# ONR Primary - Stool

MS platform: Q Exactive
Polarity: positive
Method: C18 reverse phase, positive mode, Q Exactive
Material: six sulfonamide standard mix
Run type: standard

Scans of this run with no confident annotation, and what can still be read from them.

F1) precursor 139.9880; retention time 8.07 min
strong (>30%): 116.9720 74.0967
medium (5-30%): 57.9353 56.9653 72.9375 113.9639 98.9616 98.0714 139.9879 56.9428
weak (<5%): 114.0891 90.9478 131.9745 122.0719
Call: Likely inorganic or metal-containing ion. A better scan would help confirm this.

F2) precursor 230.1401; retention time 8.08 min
strong (>30%): 230.1415 [precursor]
medium (5-30%): 148.0868 [C8H10N3+] 189.1137 [C10H13N4+] 143.0657 149.0826 [C7H9N4+] 124.0135 58.0658 [C3H8N+] 136.9237 57.0464
Call: Composition C12H16N5+; not identified further. A better scan would help confirm this.

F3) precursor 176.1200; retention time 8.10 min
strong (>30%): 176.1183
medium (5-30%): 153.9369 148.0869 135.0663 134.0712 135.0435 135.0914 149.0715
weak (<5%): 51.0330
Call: C10H14N3+; most likely C10H13N3 as [M+H]+. No structure assigned.
